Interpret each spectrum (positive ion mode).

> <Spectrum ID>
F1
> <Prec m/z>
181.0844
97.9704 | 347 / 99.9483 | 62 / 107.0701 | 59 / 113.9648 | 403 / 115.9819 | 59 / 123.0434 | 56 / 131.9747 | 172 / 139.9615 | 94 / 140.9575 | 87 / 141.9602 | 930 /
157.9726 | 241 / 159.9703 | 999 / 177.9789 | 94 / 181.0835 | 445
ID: Reads as inorganic or metal-containing ion. Confidence 0.80. tR 3.2 min.

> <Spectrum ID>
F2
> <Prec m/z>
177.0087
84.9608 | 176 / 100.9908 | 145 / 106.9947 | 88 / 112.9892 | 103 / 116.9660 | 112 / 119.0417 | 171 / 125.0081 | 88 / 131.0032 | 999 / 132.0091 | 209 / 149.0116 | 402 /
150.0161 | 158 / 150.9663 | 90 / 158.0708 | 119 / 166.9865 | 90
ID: Precursor loses CH2O2 to 131.0032. No confident formula. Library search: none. tR 3.2 min.

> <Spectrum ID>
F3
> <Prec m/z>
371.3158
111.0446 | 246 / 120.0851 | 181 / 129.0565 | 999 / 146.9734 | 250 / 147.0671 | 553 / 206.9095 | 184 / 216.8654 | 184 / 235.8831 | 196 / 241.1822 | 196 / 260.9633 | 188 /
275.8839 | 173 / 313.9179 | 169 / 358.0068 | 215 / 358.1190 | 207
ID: Ion formula probably C22H43O4+. Some main peaks are unassigned, so the spectrum may be mixed. tR 3.2 min.

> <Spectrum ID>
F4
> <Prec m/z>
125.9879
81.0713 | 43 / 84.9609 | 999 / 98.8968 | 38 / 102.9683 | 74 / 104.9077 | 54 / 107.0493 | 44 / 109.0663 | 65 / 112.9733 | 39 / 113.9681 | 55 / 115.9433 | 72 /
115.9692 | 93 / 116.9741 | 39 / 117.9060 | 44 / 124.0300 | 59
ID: Reads as inorganic or metal-containing ion. Confidence 0.80. tR 3.2 min.

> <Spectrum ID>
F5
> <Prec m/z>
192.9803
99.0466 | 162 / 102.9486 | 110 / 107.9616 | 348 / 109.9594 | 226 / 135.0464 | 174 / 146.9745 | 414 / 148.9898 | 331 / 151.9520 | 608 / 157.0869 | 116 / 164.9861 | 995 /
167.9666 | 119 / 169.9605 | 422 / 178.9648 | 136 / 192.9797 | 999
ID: Reads as inorganic or metal-containing ion. Confidence 0.80. tR 3.2 min.

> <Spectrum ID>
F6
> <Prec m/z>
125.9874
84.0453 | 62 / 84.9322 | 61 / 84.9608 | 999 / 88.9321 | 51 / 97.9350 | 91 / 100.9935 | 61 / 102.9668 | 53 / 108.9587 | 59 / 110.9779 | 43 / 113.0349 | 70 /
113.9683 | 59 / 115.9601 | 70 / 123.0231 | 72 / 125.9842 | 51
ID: Reads as inorganic or metal-containing ion. Confidence 0.65. tR 3.2 min.

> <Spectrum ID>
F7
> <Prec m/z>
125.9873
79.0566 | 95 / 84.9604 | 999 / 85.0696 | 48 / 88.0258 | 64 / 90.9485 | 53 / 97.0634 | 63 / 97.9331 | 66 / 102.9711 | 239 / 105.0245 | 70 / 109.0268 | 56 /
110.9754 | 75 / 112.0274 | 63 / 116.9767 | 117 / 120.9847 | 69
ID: Reads as inorganic or metal-containing ion. Confidence 0.80. tR 3.2 min.

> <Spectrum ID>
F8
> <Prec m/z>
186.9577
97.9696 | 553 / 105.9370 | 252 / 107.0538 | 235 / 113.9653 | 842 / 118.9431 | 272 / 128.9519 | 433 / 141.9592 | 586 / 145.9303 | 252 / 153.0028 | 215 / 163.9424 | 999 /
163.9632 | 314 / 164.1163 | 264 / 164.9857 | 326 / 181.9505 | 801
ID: Reads as inorganic or metal-containing ion. Confidence 0.65. tR 3.3 min.

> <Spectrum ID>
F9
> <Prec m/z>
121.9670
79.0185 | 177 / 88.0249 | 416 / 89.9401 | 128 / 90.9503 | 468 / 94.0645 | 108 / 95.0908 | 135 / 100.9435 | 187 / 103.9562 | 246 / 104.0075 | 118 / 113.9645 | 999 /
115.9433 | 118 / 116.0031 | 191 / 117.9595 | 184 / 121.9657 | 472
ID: Reads as inorganic or metal-containing ion. Confidence 0.80. tR 3.3 min.

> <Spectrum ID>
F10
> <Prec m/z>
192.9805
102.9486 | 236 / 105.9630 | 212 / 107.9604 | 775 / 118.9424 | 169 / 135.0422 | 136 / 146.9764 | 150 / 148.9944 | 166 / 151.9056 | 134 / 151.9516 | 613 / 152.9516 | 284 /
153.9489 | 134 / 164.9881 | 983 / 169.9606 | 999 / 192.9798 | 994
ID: Reads as inorganic or metal-containing ion. Confidence 0.80. tR 3.3 min.

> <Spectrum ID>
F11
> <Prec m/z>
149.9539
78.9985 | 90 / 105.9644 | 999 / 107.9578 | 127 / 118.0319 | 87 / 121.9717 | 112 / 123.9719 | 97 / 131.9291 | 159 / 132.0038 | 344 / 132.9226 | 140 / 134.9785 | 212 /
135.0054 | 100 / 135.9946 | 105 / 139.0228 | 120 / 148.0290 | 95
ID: Reads as inorganic or metal-containing ion. Confidence 0.65. tR 3.3 min.

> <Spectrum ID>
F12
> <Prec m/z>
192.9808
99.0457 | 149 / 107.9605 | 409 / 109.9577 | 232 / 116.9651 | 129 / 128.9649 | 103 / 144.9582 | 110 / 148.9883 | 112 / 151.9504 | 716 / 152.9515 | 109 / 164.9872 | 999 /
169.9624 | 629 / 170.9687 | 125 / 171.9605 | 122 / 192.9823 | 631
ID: Reads as inorganic or metal-containing ion. Confidence 0.80. tR 3.3 min.

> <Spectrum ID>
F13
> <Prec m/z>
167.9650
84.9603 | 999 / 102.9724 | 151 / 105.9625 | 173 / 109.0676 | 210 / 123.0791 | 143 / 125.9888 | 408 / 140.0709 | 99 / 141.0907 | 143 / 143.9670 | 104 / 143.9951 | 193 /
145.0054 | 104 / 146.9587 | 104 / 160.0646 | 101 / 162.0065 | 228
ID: No confident formula. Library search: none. tR 3.3 min.

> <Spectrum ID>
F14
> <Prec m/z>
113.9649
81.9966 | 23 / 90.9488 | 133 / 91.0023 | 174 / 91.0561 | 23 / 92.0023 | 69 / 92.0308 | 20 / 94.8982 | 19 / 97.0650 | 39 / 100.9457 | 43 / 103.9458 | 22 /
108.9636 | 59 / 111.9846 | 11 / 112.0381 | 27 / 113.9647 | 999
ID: Reads as inorganic or metal-containing ion. A better scan would help confirm this. Confidence 0.77. tR 3.4 min.

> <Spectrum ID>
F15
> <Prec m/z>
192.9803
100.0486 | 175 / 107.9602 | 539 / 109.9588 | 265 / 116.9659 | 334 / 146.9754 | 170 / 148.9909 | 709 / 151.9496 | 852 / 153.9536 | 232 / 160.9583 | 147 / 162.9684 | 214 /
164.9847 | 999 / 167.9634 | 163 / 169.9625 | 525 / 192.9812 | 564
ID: Reads as inorganic or metal-containing ion. Confidence 0.80. tR 3.4 min.

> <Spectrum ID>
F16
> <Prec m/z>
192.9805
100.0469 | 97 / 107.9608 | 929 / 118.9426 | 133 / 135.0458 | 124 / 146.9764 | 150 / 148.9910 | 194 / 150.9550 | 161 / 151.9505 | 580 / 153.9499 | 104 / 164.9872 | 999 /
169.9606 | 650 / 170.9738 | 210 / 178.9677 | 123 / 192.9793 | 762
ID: Reads as inorganic or metal-containing ion. Confidence 0.80. tR 3.4 min.

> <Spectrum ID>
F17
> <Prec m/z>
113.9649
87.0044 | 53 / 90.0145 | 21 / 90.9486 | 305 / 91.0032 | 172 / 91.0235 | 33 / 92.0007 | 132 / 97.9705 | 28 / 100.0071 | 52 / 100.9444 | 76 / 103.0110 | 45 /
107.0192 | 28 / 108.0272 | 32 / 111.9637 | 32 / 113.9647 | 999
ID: Reads as inorganic or metal-containing ion. A better scan would help confirm this. Confidence 0.76. tR 3.4 min.

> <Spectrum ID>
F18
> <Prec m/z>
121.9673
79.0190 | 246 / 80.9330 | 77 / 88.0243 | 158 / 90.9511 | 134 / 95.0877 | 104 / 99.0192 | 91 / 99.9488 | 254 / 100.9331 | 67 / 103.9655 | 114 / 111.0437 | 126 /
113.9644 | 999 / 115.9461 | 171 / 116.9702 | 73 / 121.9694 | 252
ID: Reads as inorganic or metal-containing ion. Confidence 0.80. tR 3.4 min.

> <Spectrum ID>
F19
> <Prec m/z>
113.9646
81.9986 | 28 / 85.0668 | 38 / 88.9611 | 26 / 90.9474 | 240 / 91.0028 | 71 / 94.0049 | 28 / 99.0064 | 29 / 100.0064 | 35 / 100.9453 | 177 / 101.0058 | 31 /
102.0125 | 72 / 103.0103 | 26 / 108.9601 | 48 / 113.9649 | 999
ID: Reads as inorganic or metal-containing ion. A better scan would help confirm this. Confidence 0.67. tR 3.4 min.

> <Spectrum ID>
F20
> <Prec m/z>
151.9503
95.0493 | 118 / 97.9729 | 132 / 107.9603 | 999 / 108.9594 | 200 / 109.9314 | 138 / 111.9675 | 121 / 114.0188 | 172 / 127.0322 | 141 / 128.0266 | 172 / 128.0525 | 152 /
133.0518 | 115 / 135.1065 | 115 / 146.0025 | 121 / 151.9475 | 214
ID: Precursor loses CO2 to 107.9603. No confident formula. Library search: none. tR 3.4 min.

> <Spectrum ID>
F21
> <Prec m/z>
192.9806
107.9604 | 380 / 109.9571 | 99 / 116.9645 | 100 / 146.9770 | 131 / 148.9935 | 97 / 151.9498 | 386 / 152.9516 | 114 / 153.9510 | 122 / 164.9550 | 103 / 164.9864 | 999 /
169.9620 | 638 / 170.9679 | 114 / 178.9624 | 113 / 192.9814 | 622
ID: Reads as inorganic or metal-containing ion. Confidence 0.80. tR 3.4 min.

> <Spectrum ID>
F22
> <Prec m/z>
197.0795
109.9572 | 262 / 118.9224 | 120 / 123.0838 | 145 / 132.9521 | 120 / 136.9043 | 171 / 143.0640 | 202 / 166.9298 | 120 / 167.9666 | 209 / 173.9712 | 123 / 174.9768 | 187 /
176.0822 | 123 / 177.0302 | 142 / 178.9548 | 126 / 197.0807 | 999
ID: No confident formula. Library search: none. tR 3.4 min.

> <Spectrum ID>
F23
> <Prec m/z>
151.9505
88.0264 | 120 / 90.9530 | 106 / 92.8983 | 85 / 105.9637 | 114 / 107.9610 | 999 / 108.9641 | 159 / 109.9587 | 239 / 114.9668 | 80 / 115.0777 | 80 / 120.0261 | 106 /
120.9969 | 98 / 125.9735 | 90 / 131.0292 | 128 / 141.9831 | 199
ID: Reads as inorganic or metal-containing ion. Confidence 0.65. tR 3.4 min.

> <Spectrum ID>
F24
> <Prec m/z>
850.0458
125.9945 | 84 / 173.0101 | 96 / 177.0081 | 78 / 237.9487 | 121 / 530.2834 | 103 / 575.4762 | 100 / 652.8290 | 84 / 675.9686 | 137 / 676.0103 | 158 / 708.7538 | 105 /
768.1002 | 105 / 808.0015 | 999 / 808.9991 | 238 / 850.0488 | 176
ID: Precursor loses C3H6 to 808.0015. No confident formula. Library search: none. tR 3.5 min.

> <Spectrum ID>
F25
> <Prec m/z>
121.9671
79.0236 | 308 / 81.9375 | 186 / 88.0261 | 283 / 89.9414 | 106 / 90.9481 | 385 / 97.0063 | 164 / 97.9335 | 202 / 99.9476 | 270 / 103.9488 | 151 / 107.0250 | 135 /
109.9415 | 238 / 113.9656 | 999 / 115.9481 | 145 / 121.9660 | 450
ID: Reads as inorganic or metal-containing ion. Confidence 0.65. tR 3.5 min.

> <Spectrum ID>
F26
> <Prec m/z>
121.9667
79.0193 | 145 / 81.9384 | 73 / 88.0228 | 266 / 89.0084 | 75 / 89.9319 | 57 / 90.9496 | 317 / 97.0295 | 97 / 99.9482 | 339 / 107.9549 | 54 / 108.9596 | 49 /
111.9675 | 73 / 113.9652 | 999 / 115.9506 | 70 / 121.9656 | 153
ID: Reads as inorganic or metal-containing ion. Confidence 0.80. tR 3.5 min.

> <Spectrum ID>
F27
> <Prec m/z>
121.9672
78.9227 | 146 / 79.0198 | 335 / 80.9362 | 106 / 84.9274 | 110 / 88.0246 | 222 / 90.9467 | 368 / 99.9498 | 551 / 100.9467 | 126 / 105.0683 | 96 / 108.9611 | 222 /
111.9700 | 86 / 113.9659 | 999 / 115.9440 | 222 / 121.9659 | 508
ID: Reads as inorganic or metal-containing ion. Confidence 0.80. tR 3.5 min.

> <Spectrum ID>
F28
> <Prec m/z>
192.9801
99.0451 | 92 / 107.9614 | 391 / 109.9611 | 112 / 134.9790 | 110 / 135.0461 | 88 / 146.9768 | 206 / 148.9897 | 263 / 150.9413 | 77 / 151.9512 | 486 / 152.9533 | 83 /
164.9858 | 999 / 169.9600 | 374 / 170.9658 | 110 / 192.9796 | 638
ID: Reads as inorganic or metal-containing ion. Confidence 0.80. tR 3.5 min.

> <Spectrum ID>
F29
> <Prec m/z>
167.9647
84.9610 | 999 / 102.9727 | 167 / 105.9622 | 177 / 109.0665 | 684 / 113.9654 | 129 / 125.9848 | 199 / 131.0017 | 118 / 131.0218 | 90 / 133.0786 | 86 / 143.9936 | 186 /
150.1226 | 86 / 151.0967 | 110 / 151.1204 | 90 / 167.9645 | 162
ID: No confident formula. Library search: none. tR 3.5 min.

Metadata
Mass spectrometer: maXis 4G
Sample metadata: run type: blank
Title: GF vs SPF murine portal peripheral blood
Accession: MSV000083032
